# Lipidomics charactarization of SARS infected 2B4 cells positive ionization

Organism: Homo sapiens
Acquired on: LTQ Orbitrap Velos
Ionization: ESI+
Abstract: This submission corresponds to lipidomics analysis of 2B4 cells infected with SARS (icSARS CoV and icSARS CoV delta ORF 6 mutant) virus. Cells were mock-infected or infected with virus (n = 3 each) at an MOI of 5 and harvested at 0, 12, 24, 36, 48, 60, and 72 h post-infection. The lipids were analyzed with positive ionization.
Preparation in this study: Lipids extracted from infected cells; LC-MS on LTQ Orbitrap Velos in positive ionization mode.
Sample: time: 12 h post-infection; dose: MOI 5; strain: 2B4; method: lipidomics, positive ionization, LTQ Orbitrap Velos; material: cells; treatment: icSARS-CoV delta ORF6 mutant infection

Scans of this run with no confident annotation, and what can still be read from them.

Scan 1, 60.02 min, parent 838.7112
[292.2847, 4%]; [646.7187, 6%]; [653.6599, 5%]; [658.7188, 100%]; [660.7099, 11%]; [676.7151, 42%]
Likely formula C50H95NO8 ([M+H]+, ion C50H96NO8+). Likely class: Sphingolipids. This scan alone may not settle the call. (p = 0.91).
Assigned peaks: 646.7187: C45H92N+ | 653.6599: C46H85O+ | 658.7188: C46H92N+

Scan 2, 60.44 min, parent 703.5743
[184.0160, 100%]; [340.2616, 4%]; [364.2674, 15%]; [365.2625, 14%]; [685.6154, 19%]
Candidate ion formulas, none certain: C39H80N2O6P+ (score 0.62, explains 76%). Top candidate: [M+H]+ of C39H79N2O6P. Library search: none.

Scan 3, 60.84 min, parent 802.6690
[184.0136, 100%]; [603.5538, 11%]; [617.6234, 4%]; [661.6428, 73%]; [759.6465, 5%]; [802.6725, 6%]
Ion formula probably C46H93NO7P+. (p = 0.54).
Assigned peaks: 617.6234: C42H81O2+ | 802.6725: C46H93NO7P+ (precursor)

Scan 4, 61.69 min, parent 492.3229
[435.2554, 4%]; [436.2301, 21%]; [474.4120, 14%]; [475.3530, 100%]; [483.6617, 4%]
Ion formula probably C28H47NO4P+. This ion alone may not settle the call. Some main peaks are unassigned, so the spectrum may be mixed.

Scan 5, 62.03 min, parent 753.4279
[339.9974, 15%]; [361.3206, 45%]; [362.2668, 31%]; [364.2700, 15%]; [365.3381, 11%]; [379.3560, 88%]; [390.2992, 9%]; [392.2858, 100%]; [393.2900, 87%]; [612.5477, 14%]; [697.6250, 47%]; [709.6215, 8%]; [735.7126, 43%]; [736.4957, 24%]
Candidate ion formulas, none certain: C40H62N2NaO10+ (score 0.11, explains 59%). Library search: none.

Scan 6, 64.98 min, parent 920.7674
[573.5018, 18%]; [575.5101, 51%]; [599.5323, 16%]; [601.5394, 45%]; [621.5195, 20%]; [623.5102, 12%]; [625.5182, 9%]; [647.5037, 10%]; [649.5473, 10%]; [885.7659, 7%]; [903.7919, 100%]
Ion formula probably C59H102NO6+.

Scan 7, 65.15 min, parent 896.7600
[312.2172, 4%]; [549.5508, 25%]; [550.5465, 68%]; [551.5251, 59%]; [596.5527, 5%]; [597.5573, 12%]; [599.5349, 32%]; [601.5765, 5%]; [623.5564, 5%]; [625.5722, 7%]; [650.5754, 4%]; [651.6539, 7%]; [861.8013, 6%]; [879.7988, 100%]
Ion formula probably C57H100NO6+. What was isolated is the M+2 isotope of that ion.

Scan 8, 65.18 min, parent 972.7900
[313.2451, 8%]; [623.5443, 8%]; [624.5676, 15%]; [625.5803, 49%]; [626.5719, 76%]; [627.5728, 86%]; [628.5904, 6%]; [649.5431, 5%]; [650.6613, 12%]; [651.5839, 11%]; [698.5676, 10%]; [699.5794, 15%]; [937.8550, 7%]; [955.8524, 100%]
The ion is C63H104NO6+. Likely class: Glycerolipids. What was isolated is the M+2 isotope of that ion. (p = 0.93)

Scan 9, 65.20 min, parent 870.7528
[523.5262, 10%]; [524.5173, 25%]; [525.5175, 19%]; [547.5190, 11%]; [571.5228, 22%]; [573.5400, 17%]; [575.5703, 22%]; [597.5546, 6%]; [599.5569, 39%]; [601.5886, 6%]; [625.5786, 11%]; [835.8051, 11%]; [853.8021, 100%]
Ion formula probably C55H100NO6+. Some main peaks are unassigned, so the spectrum may be mixed.

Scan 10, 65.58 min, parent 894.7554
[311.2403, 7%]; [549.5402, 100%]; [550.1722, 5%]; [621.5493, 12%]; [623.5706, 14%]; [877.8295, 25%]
Ion formula probably C57H100NO6+.
Assigned peaks: 549.5402: C40H69+ | 621.5493: C42H71NO2+•

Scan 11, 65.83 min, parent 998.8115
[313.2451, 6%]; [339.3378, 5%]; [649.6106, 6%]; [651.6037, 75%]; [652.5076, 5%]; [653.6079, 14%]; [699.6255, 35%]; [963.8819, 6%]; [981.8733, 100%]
Ion formula probably C65H108NO6+. This scan alone may not settle the call.

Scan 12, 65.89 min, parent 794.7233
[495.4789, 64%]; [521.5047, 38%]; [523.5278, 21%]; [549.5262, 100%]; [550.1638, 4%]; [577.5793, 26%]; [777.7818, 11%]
Ion formula probably C49H96NO6+. This scan alone may not settle the call.

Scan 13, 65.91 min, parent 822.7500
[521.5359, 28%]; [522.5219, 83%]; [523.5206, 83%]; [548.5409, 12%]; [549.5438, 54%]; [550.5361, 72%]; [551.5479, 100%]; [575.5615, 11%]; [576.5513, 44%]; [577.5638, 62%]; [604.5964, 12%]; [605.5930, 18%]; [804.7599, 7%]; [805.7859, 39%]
Ion formula probably C51H100NO6+. This scan alone may not settle the call.

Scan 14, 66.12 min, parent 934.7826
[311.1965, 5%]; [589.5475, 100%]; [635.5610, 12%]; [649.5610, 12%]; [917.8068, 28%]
The ion is C60H104NO6+. This scan alone may not settle the call.

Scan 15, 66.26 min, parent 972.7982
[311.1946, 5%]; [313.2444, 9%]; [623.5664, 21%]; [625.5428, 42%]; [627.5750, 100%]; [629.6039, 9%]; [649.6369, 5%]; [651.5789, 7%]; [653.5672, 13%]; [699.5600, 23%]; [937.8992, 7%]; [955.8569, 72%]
Ion formula probably C63H106NO6+. (p = 0.79).
Assigned peaks: 625.5428: C41H71NO3+• | 627.5750: C45H73N+• | 629.6039: C46H77+ | 653.5672: C47H73O+ | 699.5600: C47H73NO3+•
